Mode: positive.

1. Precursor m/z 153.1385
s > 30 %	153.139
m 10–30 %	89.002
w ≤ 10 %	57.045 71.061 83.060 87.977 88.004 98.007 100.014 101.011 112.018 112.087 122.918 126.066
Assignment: Ion formula C9H17N2+; adduct and structure open. A better scan would help confirm this. It comes off at 11.3 min.

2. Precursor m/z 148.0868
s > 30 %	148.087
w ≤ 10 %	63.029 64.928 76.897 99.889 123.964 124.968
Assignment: Best ion formula, uncertain: C8H10N3+. A better scan would help confirm this. It comes off at 11.4 min.

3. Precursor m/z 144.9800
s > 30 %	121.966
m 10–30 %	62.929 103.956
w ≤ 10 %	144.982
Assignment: Likely inorganic or metal-containing ion. A better scan would help confirm this. It comes off at 11.5 min.

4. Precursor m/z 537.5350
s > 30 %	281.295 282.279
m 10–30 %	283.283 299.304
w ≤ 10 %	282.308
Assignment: Tentatively N-[2-(hexadecanoylamino)ethyl]hexadecanamide, CCCCCCCCCCCCCCCC(=O)NCCNC(=O)CCCCCCCCCCCCCCC or a related isomer (C34H68N2O2, [M+H]+). Class: Fatty Acyls. It comes off at 11.5 min.
Assigned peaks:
  281.295 C18H37N2+
  282.279 C18H36NO+
  299.304 C18H39N2O+
Ranked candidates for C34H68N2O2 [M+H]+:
  N-[2-(hexadecanoylamino)ethyl]hexadecanamide, CCCCCCCCCCCCCCCC(=O)NCCNC(=O)CCCCCCCCCCCCCCC: 68%
  something else: 32%

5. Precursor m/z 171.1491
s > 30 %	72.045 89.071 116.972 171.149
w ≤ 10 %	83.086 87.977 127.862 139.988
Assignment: [M+H]+ of C9H18N2O; best candidate, uncertain: 3-Cyclohexyl-1,1-dimethylurea, CN(C)C(=O)NC1CCCCC1. It comes off at 11.5 min.
Assigned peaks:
  72.045 C3H6NO+ (loss of C6H13N)
  83.086 C6H11+ (loss of C3H8N2O)
  89.071 C3H9N2O+ (loss of C6H10)
  171.149 C9H19N2O+ (precursor)
Ranked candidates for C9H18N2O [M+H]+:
  3-Cyclohexyl-1,1-dimethylurea, CN(C)C(=O)NC1CCCCC1: 57%
  something else: 43%

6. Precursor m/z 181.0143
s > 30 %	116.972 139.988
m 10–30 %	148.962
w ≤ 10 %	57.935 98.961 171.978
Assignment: Likely inorganic or metal-containing ion. It comes off at 11.5 min.

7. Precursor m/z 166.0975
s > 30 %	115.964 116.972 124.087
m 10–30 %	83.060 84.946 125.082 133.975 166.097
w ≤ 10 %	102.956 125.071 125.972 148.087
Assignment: Ion formula C8H12N3O+; adduct and structure open. A better scan would help confirm this. Some main peaks are unassigned, so the spectrum may be mixed. It comes off at 11.6 min.

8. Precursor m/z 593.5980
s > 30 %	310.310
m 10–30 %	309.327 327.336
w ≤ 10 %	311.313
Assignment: [M+H]+ of C38H76N2O2; probably CCCCCCCCCCCCCCCCCC(=O)NCCNC(=O)CCCCCCCCCCCCCCCCC or a near isomer. Class: Fatty Acyls. It comes off at 11.7 min.
Assigned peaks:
  309.327 C20H41N2+
  310.310 C20H40NO+
  327.336 C20H43N2O+
Ranked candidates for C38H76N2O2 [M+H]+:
  CCCCCCCCCCCCCCCCCC(=O)NCCNC(=O)CCCCCCCCCCCCCCCCC: 75%
  something else: 25%

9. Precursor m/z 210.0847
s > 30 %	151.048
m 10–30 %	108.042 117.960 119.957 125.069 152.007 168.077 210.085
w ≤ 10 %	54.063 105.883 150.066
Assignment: Best ion formula, uncertain: C7H13N3NaO3+. It comes off at 11.7 min.
Assigned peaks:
  108.042 C4H7NNaO+
  125.069 C4H10N2NaO+ (loss of C3H3NO2)
  150.066 C7H8N3O+ (loss of H5NaO2)
  151.048 C5H8N2NaO2+ (loss of C2H5NO)
  152.007 C3H3N3NaO3+ (loss of C4H10)
  168.077 C7H10N3O2+ (loss of H3NaO)
  210.085 C7H13N3NaO3+ (precursor)
Ranked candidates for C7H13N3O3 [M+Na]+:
  CC(=O)NC(=O)NC(C)NC(C)=O (in silico): 17%
  something else: 83%

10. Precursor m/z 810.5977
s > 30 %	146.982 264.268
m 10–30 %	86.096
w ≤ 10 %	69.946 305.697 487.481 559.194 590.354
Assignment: Tentatively the lipid PC 38:4 (C46H84NO8P, [M+H]+). This ion alone may not settle the call. It comes off at 11.7 min.
Assigned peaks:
  86.096 C5H12N+
  264.268 C18H34N+

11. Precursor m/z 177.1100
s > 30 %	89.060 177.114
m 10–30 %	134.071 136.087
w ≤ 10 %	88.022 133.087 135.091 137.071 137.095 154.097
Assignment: The ion at 89.060 would be the monomer if this is a proton-bound dimer. It comes off at 11.7 min.

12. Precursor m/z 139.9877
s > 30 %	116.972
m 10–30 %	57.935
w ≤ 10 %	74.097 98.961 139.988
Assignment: Probably not a sample metabolite as such: nickel adduct ion, NiC4H6N2+. It comes off at 11.7 min.

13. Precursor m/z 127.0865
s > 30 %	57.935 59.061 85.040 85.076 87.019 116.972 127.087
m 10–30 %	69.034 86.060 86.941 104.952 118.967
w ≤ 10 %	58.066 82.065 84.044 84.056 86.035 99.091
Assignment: Likely formula C6H10N2O ([M+H]+, ion C6H11N2O+). It comes off at 11.7 min.

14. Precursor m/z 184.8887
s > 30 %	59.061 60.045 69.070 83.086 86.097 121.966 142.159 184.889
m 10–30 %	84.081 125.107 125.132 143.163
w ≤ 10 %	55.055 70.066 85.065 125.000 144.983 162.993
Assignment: Unassigned. It comes off at 11.8 min.

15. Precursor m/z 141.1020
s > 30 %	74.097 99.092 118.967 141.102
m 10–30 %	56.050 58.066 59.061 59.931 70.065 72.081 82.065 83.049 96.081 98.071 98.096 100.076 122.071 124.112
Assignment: Likely formula C7H12N2O ([M+H]+, ion C7H13N2O+). It comes off at 11.8 min.
Assigned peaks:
  56.050 C3H6N+ (loss of C4H7NO)
  58.066 C3H8N+ (loss of C4H5NO)
  59.061 C2H7N2+ (loss of C5H6O)
  70.065 C4H8N+ (loss of C3H5NO)
  72.081 C4H10N+ (loss of C3H3NO)
  74.097 C4H12N+ (loss of C3HNO)
  82.065 C5H8N+ (loss of C2H5NO)
  83.049 C5H7O+ (loss of C2H6N2)
  96.081 C6H10N+ (loss of CH3NO)
  98.096 C6H12N+ (loss of HNCO)
  99.092 C5H11N2+ (loss of C2H2O)
  100.076 C5H10NO+ (loss of C2H3N)
  141.102 C7H13N2O+ (precursor)

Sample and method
Source: Mus musculus
Acquired on: Q Exactive
Preparation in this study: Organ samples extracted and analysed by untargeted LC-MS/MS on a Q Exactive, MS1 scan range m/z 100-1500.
Sex: female
Material: brain
Title: ABX 3D Mouse Plates 22-28
Accession: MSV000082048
